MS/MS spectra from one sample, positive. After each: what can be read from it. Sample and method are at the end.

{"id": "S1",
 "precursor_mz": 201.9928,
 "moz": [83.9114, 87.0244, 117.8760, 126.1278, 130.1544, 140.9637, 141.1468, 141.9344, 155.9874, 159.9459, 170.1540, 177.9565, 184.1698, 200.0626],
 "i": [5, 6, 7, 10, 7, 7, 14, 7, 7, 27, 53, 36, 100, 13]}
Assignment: No annotation. The spectrum may be mixed. Elutes at 22.3 min. Energy setting: 21.

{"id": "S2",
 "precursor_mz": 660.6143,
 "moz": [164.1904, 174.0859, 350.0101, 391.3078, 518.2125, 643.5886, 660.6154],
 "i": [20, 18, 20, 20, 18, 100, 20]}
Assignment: Formula candidates: C39H82NO6+ (score 0.58, explains 31%). Top candidate: [M+NH4]+ of C39H78O6. Precursor loses NH3 to 643.5886. Elutes at 16.4 min. Energy setting: 21.

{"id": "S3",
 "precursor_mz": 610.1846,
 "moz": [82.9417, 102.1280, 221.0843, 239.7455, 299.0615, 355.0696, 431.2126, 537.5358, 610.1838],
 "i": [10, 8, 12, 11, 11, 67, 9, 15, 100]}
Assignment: Likely siloxane background ion. A better scan would help confirm this. (p = 0.93). Elutes at 16.4 min. Energy setting: 21.

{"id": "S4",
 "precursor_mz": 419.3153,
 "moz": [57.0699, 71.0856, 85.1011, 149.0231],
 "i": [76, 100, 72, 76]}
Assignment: C26H43O4+; most likely C26H42O4 as [M+H]+. No structure assigned. (p = 0.98). Elutes at 20.6 min. Energy setting: 21.
Possible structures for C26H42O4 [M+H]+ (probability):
  Diisononyl phthalate, CC(C)CCCCCCOC(=O)c1ccccc1C(=O)OCCCCCCC(C)C (0.30)
  Bis(3,5,5-trimethylhexyl) phthalate, CC(CCOC(=O)c1ccccc1C(=O)OCCC(C)CC(C)(C)C)CC(C)(C)C (0.05)
  bis(2,4-dimethylheptyl) benzene-1,2-dicarboxylate, CCCC(C)CC(C)COC(=O)c1ccccc1C(=O)OCC(C)CC(C)CCC (0.03)
  none of these (0.62)
Peak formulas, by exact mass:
  57.0699 C4H9+
  71.0856 C5H11+
  85.1011 C6H13+
  149.0231 C8H5O3+

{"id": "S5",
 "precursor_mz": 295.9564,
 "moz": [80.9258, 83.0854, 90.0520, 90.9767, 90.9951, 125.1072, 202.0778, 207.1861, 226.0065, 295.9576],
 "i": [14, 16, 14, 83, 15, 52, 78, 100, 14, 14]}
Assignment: Unassigned. The spectrum may be mixed. Elutes at 23.2 min. Energy setting: 21.

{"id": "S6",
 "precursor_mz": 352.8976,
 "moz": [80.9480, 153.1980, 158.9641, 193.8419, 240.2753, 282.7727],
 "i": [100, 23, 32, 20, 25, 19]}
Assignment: Likely inorganic or metal-containing ion. (p = 0.65). Elutes at 17.6 min. Energy setting: 21.

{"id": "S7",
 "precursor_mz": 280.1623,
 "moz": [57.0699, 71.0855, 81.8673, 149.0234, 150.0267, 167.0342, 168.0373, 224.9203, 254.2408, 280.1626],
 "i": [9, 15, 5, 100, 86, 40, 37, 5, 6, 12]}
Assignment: Tentatively MEHP, CCCCC(CC)COC(=O)c1ccccc1C(=O)O (C16H22O4, [M+H]+). The selected precursor is its M+1 isotope peak. (p = 0.62). Elutes at 19.3 min. Energy setting: 21.

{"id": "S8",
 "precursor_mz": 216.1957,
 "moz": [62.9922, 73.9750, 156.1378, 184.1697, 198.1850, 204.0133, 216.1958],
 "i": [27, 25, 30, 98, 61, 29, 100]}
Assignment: C12H26NO2+; most likely C12H25NO2 as [M+H]+. No structure assigned. (p = 0.83). Elutes at 20.0 min. Energy setting: 21.
Peak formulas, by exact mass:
  156.1378 C9H18NO+ (C3H8O lost)
  184.1697 C11H22NO+ (CH4O lost)
  198.1850 C12H24NO+ (H2O lost)
  216.1958 C12H26NO2+ (precursor)

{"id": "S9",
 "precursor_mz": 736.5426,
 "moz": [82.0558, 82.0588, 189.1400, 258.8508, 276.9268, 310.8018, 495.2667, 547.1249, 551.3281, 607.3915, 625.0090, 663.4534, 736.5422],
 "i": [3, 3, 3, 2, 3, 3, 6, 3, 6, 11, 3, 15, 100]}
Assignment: Formula candidates: C46H75NO4P+ (score 0.33, explains 54%). Elutes at 18.0 min. Energy setting: 21.

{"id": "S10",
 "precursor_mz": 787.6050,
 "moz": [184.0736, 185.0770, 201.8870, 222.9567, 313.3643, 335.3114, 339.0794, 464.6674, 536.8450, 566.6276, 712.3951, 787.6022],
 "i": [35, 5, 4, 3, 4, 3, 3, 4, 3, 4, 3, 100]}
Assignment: The ion is C44H85NO8P+. The selected precursor is its M+1 isotope peak. (p = 0.94). Elutes at 22.3 min. Energy setting: 21.

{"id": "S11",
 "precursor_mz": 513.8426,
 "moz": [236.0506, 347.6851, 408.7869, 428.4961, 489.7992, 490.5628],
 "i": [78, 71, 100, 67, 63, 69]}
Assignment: Likely inorganic or metal-containing ion. (p = 0.65). Elutes at 22.9 min. Energy setting: 21.

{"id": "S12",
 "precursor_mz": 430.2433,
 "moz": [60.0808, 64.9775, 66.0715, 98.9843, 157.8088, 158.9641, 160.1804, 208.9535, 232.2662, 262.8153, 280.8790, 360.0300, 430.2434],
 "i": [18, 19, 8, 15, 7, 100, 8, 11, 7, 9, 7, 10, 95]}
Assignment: Not annotated. The spectrum may be mixed. Elutes at 17.6 min. Energy setting: 21.

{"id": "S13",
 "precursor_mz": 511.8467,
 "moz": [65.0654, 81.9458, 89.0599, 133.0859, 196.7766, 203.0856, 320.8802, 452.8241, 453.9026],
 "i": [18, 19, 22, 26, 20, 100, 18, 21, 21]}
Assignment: No confident match or formula. Elutes at 20.0 min. Energy setting: 21.

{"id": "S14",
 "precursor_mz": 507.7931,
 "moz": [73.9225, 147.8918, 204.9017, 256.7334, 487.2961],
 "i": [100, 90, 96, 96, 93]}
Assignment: Likely inorganic or metal-containing ion. (p = 0.65). Elutes at 22.8 min. Energy setting: 21.

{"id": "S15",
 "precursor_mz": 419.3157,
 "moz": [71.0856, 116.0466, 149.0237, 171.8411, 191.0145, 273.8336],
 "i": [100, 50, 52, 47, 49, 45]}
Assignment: Best ion formula, uncertain: C26H43O4+. (p = 0.51). Elutes at 19.9 min. Energy setting: 21.
Possible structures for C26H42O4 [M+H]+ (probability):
  Octyl decyl phthalate, CCCCCCCCCCOC(=O)c1ccccc1C(=O)OCCCCCCCC (0.20)
  Bis(3,5,5-trimethylhexyl) phthalate, CC(CCOC(=O)c1ccccc1C(=O)OCCC(C)CC(C)(C)C)CC(C)(C)C (0.05)
  CCCC(C)(C)CCCOC(=O)c1ccccc1C(=O)OCCCC(C)CC(C)C (0.03)
  none of these (0.72)
Peak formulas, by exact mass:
  71.0856 C5H11+
  149.0237 C8H5O3+

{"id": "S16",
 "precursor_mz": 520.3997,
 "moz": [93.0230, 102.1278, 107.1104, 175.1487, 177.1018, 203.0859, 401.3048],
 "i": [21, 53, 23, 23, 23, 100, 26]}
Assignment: Formula candidates: C31H54NO5+ (score 0.60, explains 54%). Assuming C31H54NO5+: assigned ions: 401.3048 C26H41O3+, 203.0859 C16H11+, 175.1487 C13H19+, 102.1278 C6H16N+. Elutes at 21.7 min. Energy setting: 21.

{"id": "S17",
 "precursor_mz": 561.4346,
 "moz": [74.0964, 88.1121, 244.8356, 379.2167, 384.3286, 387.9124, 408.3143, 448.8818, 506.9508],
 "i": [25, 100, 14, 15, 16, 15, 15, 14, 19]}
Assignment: Not annotated. Elutes at 18.2 min. Energy setting: 21.

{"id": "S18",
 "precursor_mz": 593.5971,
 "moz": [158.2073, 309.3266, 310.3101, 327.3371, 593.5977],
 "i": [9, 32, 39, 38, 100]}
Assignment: Tentatively CCCCCCCCCCCCCCCCCC(=O)NCCNC(=O)CCCCCCCCCCCCCCCCC or a related isomer (C38H76N2O2, [M+H]+). (p = 0.51). Elutes at 17.2 min. Energy setting: 21.
Possible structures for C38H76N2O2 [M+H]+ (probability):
  CCCCCCCCCCCCCCCCCC(=O)NCCNC(=O)CCCCCCCCCCCCCCCCC (0.39)
  none of these (0.61)
Peak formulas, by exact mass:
  309.3266 C20H41N2+
  310.3101 C20H40NO+
  327.3371 C20H43N2O+
  593.5977 C38H77N2O2+ (precursor)

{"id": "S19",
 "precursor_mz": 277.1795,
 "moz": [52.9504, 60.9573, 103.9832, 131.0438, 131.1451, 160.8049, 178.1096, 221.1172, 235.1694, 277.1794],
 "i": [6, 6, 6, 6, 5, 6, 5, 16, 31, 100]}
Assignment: Best ion formula, uncertain: C17H25O3+. (p = 0.51). Elutes at 20.4 min. Energy setting: 21.
Peak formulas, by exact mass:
  221.1172 C13H17O3+ (C4H8 lost)
  235.1694 C15H23O2+ (C2H2O lost)
  277.1794 C17H25O3+ (precursor)

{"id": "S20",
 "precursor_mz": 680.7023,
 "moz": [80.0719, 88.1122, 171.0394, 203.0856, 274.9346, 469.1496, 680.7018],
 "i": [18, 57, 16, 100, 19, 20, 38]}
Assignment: Formula candidates: C43H90N3O2+ (score 0.13, explains 51%). Elutes at 18.4 min. Energy setting: 21.

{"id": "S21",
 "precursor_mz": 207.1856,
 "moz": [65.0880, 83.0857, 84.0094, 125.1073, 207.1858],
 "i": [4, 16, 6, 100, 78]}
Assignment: Tentatively N,N'-Dicyclohexylcarbodiimide, C(=NC1CCCCC1)=NC1CCCCC1 (C13H22N2, [M+H]+). (p = 0.60). Elutes at 21.0 min. Energy setting: 21.
Possible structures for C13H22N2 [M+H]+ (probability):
  N,N'-Dicyclohexylcarbodiimide, C(=NC1CCCCC1)=NC1CCCCC1 (0.60)
  none of these (0.40)
Peak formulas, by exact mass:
  83.0857 C6H11+
  125.1073 C7H13N2+ (C6H10 lost)
  207.1858 C13H23N2+ (precursor)

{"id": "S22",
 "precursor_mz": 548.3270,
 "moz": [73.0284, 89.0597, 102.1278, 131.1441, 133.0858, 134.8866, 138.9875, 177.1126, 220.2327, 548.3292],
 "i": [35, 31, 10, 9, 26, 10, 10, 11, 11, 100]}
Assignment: Best ion formula, uncertain: C23H50NO13+. (p = 0.88). Elutes at 21.9 min. Energy setting: 21.
Peak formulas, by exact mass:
  73.0284 C3H5O2+
  89.0597 C4H9O2+
  133.0858 C6H13O3+
  138.9875 C2H3O7+
  177.1126 C8H17O4+
  548.3292 C23H50NO13+ (precursor)

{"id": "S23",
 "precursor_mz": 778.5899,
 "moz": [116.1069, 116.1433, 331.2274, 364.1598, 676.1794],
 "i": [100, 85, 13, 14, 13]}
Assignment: Unknown. Elutes at 19.4 min. Energy setting: 21.

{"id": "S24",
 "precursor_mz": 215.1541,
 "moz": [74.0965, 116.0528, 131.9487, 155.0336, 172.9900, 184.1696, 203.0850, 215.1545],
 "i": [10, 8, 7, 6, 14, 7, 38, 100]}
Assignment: No confident match or formula. The spectrum may be mixed. Elutes at 22.3 min. Energy setting: 21.

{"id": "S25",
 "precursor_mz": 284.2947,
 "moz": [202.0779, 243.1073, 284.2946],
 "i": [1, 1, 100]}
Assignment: The ion is C18H38NO+. Possibly formed in the source. Elutes at 17.4 min. Energy setting: 21.

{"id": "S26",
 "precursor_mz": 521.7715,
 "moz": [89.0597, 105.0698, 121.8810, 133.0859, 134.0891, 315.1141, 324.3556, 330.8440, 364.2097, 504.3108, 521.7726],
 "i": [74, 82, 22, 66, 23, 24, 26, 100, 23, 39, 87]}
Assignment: Not annotated. Elutes at 21.8 min. Energy setting: 21.

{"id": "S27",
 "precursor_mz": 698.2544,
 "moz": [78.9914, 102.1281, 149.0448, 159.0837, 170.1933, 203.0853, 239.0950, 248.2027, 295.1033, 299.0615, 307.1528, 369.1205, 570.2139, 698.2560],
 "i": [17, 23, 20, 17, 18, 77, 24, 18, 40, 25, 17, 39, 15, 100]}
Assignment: No confident match or formula. Elutes at 18.1 min. Energy setting: 21.

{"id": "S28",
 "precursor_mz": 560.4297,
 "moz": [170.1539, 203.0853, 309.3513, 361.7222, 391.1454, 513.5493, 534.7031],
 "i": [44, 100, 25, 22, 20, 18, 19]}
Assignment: Formula candidates: C34H58NO5+ (score 0.22, explains 55%). Elutes at 18.4 min. Energy setting: 21.

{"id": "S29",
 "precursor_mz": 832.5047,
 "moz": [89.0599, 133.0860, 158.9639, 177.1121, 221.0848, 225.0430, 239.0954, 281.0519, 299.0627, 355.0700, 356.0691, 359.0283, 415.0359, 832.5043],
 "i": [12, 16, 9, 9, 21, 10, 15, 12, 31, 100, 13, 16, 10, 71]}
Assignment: Unassigned. The spectrum may be mixed. Elutes at 21.9 min. Energy setting: 21.

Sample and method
Organism or sample type: Homo sapiens; human cytomegalovirus
Mass spectrometer: Thermo Orbitrap Exploris 240
Time: 72 hours post infection
Treatment: HCMV infection with vehicle (water)
Material: cultured primary fibroblast cells
Method: positive mode, reversed phase C18
Strain: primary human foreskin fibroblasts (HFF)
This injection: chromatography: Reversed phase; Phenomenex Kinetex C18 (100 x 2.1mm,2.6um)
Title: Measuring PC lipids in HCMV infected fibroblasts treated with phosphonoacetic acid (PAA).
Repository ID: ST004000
